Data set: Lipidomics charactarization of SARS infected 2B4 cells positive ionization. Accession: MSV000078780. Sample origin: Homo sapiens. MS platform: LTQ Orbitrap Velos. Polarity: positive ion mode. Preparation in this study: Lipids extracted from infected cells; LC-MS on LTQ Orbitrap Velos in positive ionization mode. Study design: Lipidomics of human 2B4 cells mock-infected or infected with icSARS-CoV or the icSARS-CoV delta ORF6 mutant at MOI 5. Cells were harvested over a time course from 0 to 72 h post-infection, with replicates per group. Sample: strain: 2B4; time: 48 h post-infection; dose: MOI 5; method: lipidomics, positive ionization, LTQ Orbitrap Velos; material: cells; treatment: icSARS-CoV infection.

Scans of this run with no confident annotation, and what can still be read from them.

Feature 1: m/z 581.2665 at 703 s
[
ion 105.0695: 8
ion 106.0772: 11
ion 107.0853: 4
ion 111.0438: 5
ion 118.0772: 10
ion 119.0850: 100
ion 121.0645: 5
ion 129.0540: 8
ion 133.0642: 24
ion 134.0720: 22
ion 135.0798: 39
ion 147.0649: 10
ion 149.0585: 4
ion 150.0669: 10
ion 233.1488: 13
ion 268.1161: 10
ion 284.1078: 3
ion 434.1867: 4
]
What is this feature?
Small ions: 135.0798 C9H11O+, 129.0540 C6H9O3+, 119.0850 C9H11+, 105.0695 C8H9+. Tentative formulas, best first: C28H41N2O11+ (97% of fragment height). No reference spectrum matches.

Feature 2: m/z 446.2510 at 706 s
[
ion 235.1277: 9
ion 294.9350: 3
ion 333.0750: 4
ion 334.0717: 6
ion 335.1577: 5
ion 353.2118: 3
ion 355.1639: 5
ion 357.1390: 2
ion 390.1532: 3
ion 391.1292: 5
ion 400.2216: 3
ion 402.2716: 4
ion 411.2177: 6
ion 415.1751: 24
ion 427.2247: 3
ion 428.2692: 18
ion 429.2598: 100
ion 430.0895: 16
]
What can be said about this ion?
Tentative composition C25H36NO6+. This scan alone may not settle the call. Much of the strong signal is not assigned to this ion.

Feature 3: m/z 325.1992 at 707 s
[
ion 91.0539: 8 [C7H7+]
ion 115.0385: 2
ion 123.0435: 5 [C7H7O2+]
ion 133.0642: 4 [C9H9O+]
ion 133.1006: 3
ion 153.0540: 3
ion 181.0487: 5 [C9H9O4+]
ion 191.1059: 2
ion 201.0452: 2
ion 209.1162: 100 [C12H17O3+]
ion 219.0558: 3
ion 219.1006: 2
ion 233.1399: 6
ion 237.1109: 92 [C13H17O4+ (C5H12O lost)]
ion 251.1263: 4
ion 269.1373: 6 [C14H21O5+ (C4H8 lost)]
ion 293.1739: 2
ion 307.1677: 5
]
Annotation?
Ion C18H29O5+, likely [M+H]+ of C18H28O5; structure open. This scan alone may not settle the call. Confidence 0.76.

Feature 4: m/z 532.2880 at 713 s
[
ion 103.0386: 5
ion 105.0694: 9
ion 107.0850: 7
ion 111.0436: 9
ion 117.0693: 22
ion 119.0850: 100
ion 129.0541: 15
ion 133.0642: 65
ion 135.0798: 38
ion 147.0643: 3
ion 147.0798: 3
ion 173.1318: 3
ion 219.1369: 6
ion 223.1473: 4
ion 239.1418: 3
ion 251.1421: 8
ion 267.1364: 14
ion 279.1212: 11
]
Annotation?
Tentative formulas, best first: C29H42NO8+ (98% of fragment height). Assuming C29H42NO8+: fragments: 279.1212 C15H19O5+, 267.1364 C18H19O2+, 251.1421 C18H19O+, 223.1473 C17H19+, 219.1369 C14H19O2+, 135.0798 C9H11O+, 133.0642 C9H9O+, 129.0541 C6H9O3+, 119.0850 C9H11+, 117.0693 C9H9+, 111.0436 C6H7O2+, 107.0850 C8H11+, 105.0694 C8H9+, 103.0386 C4H7O3+. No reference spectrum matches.

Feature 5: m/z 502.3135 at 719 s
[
ion 264.3073: 4
ion 351.1568: 5
ion 361.2501: 9 [C26H33O+]
ion 415.1940: 11
ion 429.2191: 10
ion 442.2515: 3
ion 446.1846: 4
ion 455.2941: 5
ion 456.2623: 7
ion 459.3203: 3
ion 465.3666: 3
ion 466.2987: 4
ion 467.3114: 4
ion 472.3053: 8 [C28H42NO5+ (CH2O lost)]
ion 483.4349: 4
ion 484.2886: 24
ion 485.3119: 100 [C29H43NO5+•]
ion 493.7590: 41
]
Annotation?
Tentative composition C29H44NO6+. This scan alone may not settle the call. Confidence 0.69.

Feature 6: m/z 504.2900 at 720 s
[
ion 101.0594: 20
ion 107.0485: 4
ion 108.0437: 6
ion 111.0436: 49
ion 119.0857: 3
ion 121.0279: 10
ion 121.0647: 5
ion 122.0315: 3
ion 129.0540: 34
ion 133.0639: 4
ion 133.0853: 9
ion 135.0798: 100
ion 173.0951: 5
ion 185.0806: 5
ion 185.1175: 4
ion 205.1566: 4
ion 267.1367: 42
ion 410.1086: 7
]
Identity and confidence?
Small ions: 135.0798 C9H11O+, 133.0853 C6H13O3+, 129.0540 C6H9O3+, 111.0436 C6H7O2+, 108.0437 C6H6NO+, 101.0594 C5H9O2+. Tentative formulas, best first: C26H43NNaO7+ (88% of fragment height). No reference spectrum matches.

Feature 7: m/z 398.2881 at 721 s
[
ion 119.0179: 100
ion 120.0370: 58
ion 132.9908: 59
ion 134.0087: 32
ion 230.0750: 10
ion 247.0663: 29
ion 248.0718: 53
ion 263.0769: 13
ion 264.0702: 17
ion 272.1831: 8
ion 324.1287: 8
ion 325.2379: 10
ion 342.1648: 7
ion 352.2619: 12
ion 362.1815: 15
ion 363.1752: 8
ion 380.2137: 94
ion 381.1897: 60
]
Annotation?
Tentative composition C22H40NO5+. This scan alone may not settle the call. Much of the strong signal is not assigned to this ion.

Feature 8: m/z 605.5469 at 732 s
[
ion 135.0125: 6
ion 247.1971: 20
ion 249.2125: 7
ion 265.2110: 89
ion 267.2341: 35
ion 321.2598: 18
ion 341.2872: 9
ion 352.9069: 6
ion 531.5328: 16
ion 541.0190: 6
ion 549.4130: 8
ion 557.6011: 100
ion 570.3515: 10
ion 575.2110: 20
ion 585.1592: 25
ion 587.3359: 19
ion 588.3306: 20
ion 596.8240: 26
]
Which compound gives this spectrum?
The ion is C39H73O4+. This scan alone may not settle the call. Much of the strong signal is not assigned to this ion.

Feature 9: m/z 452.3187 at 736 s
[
ion 101.0958: 4 [C6H13O+ from *CCOCCCC]
ion 107.0699: 13 [C4H11O3+]
ion 111.0437: 7 [C6H7O2+]
ion 145.1216: 67 [C8H17O2+ from *CCOCCOCCCC]
ion 155.0696: 68 [C8H11O3+]
ion 157.0853: 19 [C8H13O3+]
ion 163.1321: 100 [C8H19O3+ from *OCCOCCOCCCC]
ion 173.0801: 12 [C8H13O4+]
ion 201.1115: 2
ion 210.1846: 3
ion 217.1062: 35 [C10H17O5+]
ion 255.1579: 28
ion 261.1321: 16
ion 273.1688: 4
ion 317.1946: 50
ion 363.2483: 5
]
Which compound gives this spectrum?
[M+NH4]+ of C22H42O8, probably Bis[2-(2-butoxyethoxy)ethyl] hexandioate, CCCCOCCOCCOC(=O)CCCCC(=O)OCCOCCOCCCC. Confidence 0.72.
Structure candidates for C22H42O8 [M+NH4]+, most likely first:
  Bis[2-(2-butoxyethoxy)ethyl] hexandioate, CCCCOCCOCCOC(=O)CCCCC(=O)OCCOCCOCCCC (0.72)
  bis[2-[2-(2-methylpropoxy)ethoxy]ethyl] hexanedioate, CC(C)COCCOCCOC(=O)CCCCC(=O)OCCOCCOCC(C)C (0.07)
  bis[2-(2-butoxyethoxy)ethyl] 3-methylpentanedioate, CCCCOCCOCCOC(=O)CC(C)CC(=O)OCCOCCOCCCC (0.03)
  none of these (0.18)

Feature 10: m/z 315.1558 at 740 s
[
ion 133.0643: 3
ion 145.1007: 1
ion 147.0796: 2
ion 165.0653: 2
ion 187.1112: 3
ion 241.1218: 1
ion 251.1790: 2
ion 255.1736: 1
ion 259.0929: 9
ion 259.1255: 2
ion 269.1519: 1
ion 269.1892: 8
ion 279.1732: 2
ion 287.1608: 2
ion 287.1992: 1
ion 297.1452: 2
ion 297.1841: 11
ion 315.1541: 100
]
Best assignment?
Tentative composition C17H24NaO4+. Another ion of the same compound would help confirm this.

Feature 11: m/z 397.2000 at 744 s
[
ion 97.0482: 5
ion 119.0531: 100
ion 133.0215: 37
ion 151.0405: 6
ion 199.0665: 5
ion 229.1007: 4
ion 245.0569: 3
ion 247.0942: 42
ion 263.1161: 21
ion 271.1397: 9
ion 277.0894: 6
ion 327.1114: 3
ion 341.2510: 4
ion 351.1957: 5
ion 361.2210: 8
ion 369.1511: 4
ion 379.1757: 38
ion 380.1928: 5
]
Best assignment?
Tentative composition C24H29O5+. This scan alone may not settle the call. Much of the strong signal is not assigned to this ion.

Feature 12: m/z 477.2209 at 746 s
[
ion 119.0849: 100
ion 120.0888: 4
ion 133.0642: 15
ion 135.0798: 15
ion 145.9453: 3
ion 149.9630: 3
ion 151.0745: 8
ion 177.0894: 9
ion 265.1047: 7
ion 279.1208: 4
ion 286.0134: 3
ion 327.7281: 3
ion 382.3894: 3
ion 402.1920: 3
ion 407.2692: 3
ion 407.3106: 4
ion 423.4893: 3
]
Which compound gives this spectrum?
Small ions: 135.0798 C9H11O+, 119.0849 C9H11+. No formula scored well. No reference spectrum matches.

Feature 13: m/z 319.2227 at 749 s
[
ion 167.0668: 3
ion 179.0668: 6 [C8H12NaO3+]
ion 221.1499: 100 [C12H22NaO2+ (C6H10O lost)]
ion 249.1446: 35 [C13H22NaO3+ (C5H10 lost)]
ion 291.2278: 4 [C17H32NaO2+ (CO lost)]
ion 319.2224: 26 [C18H32NaO3+ (precursor)]
]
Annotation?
Ion C18H32NaO3+, likely [M+Na]+ of C18H32O3; structure open. This scan alone may not settle the call. Confidence 0.76.

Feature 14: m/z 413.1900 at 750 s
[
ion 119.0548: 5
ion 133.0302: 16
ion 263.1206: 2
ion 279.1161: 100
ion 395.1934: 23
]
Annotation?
Tentative composition C22H30NaO6+. This scan alone may not settle the call.

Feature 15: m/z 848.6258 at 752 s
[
ion 97.0644: 7 [C6H9O+]
ion 99.0800: 12 [C6H11O+]
ion 101.0958: 4 [C6H13O+]
ion 105.0693: 4
ion 115.0749: 31 [C6H11O2+]
ion 117.0905: 100 [C6H13O2+]
ion 133.0850: 4
ion 147.0800: 3
ion 157.1213: 11 [C9H17O2+]
ion 159.1371: 3
ion 175.1320: 28 [C9H19O3+]
ion 222.0125: 4
ion 225.1256: 3
ion 233.1735: 6 [C12H25O4+]
ion 649.5167: 3
]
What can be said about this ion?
[M+NH4]+ of C42H86O15, probably CC(O)COC(C)COC(C)COC(C)COC(C)COC(C)COC(C)COC(C)COC(C)COC(C)COC(C)COC(C)COC(C)COC(C)CO. Likely class: Organooxygen compounds. Confidence 0.77.
Structure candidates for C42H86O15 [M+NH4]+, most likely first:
  CC(O)COC(C)COC(C)COC(C)COC(C)COC(C)COC(C)COC(C)COC(C)COC(C)COC(C)COC(C)COC(C)COC(C)CO (0.77)
  none of these (0.23)

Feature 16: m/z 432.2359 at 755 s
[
ion 173.1087: 5
ion 191.0672: 9
ion 209.0503: 2
ion 265.1446: 8
ion 315.2440: 5
ion 320.7901: 3
ion 341.1626: 3
ion 358.2848: 2
ion 361.2411: 18
ion 362.2498: 8
ion 376.1506: 5
ion 386.1562: 18
ion 397.2231: 62 [C24H31NO4+•]
ion 414.2367: 9
ion 415.2318: 100 [C24H33NO5+•]
ion 423.8419: 6
]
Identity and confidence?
Tentative composition C24H34NO6+. This scan alone may not settle the call. Confidence 0.73.

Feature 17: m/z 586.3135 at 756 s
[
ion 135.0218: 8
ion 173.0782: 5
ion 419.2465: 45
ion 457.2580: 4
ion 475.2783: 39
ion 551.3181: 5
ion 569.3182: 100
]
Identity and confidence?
The ion is C36H44NO6+. This scan alone may not settle the call.

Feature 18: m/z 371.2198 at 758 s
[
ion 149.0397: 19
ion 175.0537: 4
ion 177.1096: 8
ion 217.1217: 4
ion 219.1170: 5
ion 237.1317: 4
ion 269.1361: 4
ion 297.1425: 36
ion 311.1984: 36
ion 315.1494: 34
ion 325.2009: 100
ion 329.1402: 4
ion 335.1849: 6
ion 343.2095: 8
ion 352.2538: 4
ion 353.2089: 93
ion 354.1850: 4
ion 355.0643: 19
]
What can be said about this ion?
Tentative composition C23H31O4+. Much of the strong signal is not assigned to this ion.

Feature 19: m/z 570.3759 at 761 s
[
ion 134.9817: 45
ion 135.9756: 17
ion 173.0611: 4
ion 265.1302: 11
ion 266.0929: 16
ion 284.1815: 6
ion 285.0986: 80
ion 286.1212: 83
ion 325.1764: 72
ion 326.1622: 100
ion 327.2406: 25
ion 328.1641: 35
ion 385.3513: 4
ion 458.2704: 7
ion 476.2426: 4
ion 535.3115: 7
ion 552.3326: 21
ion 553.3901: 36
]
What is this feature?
Tentative composition C34H52NO6+. Another ion of the same compound would help confirm this.

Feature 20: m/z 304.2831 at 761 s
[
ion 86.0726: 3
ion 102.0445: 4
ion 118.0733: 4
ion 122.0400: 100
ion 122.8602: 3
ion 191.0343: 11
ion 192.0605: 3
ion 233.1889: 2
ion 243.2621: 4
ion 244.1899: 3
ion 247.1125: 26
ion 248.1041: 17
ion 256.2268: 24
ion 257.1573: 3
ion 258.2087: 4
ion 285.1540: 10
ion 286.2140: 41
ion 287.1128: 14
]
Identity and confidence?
Tentative composition C17H38NO3+. Much of the strong signal is not assigned to this ion.

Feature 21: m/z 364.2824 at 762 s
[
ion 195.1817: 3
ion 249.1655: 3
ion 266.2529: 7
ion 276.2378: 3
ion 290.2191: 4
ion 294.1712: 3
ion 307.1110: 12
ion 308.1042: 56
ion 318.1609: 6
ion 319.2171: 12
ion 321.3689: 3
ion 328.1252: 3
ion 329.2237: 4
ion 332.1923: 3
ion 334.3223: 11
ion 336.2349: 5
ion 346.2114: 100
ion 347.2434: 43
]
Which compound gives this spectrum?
Tentative composition C22H38NO3+. Much of the strong signal is not assigned to this ion.

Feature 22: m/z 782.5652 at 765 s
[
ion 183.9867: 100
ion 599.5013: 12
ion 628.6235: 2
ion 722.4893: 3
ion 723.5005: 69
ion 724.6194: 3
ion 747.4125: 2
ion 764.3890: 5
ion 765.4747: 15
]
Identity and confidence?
The ion is C44H81NO8P+. This scan alone may not settle the call.

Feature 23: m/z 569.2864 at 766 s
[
ion 107.0487: 5 [C7H7O+]
ion 133.0642: 9 [C9H9O+]
ion 135.0797: 100 [C9H11O+]
ion 173.0952: 13 [C12H13O+]
ion 191.1059: 3
ion 285.1471: 23 [C18H21O3+]
ion 325.1783: 21 [C21H25O3+]
]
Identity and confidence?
Tentatively CC(C)(c1ccc(O)cc1)c1ccc(OCC(O)COc2ccc(C(C)(C)c3ccc(OCC4CO4)cc3)cc2)cc1 or a related isomer (C36H40O6, [M+H]+). Likely class: Benzene and substituted derivatives. Confidence 0.51.
Structure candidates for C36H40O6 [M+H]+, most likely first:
  CC1(C)c2ccc(cc2)OCC(O)COc2ccc(cc2)C(C)(C)c2ccc(cc2)OCC(O)COc2ccc1cc2 (0.30)
  CC(C)(c1ccc(O)cc1)c1ccc(OCC(O)COc2ccc(C(C)(C)c3ccc(OCC4CO4)cc3)cc2)cc1 (0.25)
  none of these (0.45)

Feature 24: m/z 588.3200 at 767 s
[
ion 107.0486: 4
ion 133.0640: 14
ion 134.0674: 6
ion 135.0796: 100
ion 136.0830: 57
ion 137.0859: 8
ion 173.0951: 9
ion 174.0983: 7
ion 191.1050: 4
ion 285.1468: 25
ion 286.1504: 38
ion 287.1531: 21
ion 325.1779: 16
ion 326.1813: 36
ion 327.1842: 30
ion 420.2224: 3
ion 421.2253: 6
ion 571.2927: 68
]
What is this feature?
Precursor loses NH3 to 571.2927. Small ions: 135.0796 C9H11O+. No formula scored well. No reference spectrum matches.

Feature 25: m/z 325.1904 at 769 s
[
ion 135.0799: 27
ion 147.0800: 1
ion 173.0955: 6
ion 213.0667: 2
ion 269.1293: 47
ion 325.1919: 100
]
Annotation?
Precursor loses C4H8 to 269.1293. Small ions: 135.0799 C9H11O+. Tentative formulas, best first: C18H30O3P+ (96% of fragment height). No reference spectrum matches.
